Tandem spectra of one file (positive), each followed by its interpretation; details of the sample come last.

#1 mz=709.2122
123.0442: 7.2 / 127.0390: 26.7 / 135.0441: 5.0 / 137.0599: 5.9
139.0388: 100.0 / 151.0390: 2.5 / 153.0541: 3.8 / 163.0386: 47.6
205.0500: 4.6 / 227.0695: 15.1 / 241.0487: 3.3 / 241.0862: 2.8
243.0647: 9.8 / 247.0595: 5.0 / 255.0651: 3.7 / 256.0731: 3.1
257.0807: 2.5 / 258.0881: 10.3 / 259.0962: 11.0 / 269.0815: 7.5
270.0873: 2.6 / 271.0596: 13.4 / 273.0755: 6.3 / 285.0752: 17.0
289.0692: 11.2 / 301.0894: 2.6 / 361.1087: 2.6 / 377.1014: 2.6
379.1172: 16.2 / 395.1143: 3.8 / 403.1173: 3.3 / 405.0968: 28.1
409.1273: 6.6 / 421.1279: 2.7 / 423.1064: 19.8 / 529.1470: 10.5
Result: Neutral losses: C6H12O6 to 529.1470. Ion C36H37O15+, likely [M+H]+ of C36H36O15; structure open. Class: Flavonoids. This scan alone may not settle the call. RT = 274 s.
Chance of each structure for C36H36O15 [M+H]+: OCC1OC(Oc2cc(O)cc3c2C(c2c(O)cc(O)c4c2OC(c2ccc(O)c(O)c2)CC4)CC(c2ccc(O)c(O)c2)O3)C(O)C(O)C1O (in silico): 0.10; something else: 0.90

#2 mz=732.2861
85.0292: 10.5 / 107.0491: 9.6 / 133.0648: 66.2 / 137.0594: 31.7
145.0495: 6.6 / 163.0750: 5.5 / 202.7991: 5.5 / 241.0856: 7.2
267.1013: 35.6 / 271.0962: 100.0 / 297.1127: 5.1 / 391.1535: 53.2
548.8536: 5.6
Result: Ion C36H46NO15+, likely [M+NH4]+ of C36H42O15; structure open. This scan alone may not settle the call. RT = 294 s

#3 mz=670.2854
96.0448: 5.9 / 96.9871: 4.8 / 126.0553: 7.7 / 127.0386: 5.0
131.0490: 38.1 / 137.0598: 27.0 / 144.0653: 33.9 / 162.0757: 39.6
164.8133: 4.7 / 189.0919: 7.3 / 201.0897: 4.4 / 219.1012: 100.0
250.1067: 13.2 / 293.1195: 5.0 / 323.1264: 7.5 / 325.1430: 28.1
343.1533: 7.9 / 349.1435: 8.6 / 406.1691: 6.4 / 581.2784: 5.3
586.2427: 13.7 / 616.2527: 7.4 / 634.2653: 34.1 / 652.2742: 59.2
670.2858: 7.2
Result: Neutral losses: H2O to 652.2742, 2 H2O to 634.2653. By mass alone: 144.0653 C6H10NO3+, 126.0553 C6H8NO2+, 96.0448 C5H6NO+. Tentative formulas, best first: C35H44NO12+ (score 0.78, explains 97%). Top candidate: [M+H]+ of C35H43NO12. RT = 267 s

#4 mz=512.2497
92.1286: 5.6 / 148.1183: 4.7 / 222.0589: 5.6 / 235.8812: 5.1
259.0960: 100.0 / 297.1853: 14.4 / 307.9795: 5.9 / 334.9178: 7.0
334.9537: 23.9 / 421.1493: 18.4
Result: Ion formula probably C25H38NO10+. RT = 344 s

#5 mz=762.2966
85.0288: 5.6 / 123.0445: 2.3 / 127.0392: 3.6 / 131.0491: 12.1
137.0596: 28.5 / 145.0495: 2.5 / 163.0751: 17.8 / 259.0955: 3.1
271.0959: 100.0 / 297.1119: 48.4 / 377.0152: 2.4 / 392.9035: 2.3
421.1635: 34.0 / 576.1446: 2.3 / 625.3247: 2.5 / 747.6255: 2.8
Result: Ion formula probably C37H48NO16+. This scan alone may not settle the call. RT = 294 s

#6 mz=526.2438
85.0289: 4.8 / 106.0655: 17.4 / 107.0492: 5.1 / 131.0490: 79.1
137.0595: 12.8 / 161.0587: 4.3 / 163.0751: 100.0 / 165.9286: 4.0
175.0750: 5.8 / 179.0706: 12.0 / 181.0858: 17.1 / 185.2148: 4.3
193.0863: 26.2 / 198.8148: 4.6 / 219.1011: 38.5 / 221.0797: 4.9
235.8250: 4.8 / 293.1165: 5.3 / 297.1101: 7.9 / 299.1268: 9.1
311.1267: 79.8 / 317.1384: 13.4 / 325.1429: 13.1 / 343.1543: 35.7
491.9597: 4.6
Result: By mass alone: 107.0492 C7H7O+, 106.0655 C7H8N+. Tentative formulas, best first: C29H36NO8+ (score 0.76, explains 92%). RT = 283 s

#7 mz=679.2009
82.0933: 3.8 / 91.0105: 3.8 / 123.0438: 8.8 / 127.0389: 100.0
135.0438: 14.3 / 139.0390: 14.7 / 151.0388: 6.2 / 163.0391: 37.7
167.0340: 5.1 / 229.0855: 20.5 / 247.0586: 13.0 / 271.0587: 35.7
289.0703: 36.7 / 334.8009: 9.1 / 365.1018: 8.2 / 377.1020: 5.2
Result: Ion formula probably C30H40KO15+. Another ion of the same compound would help confirm this. RT = 274 s

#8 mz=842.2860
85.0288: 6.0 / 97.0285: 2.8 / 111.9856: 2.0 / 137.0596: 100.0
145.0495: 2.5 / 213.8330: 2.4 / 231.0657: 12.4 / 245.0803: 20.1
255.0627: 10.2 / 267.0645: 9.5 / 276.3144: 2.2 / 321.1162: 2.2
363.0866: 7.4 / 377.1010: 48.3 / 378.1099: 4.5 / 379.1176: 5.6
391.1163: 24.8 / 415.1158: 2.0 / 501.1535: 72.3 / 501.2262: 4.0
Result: [M+NH4]+ of C41H44O18; a weak lead is COc1cc(C2Oc3c(O)cc(C=Cc4cc(O)cc(OC5OC(CO)C(O)C(O)C5O)c4)cc3C2c2cc(O)cc(OC3OC(CO)C(O)C(O)C3O)c2)ccc1O or something close to it. Class: 2-arylbenzofuran flavonoids. RT = 275 s

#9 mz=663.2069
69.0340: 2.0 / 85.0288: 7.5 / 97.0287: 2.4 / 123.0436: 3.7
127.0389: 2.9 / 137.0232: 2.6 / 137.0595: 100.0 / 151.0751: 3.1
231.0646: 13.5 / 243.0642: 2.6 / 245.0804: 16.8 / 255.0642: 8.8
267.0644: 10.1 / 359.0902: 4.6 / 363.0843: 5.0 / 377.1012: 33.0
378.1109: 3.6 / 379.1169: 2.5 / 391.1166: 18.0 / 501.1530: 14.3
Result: Neutral losses: C6H10O5 to 501.1530. Ion C35H35O13+, likely [M+H]+ of C35H34O13; structure open. Class: Stilbenes. RT = 274 s

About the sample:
Organism or sample type: Larix laricina
Acquired on: Orbitrap Fusion
Study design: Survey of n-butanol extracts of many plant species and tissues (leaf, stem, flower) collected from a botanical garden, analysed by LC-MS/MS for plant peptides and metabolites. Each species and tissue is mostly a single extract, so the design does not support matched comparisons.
Setting: botanical garden, adult live plants
Material: stem
Dataset: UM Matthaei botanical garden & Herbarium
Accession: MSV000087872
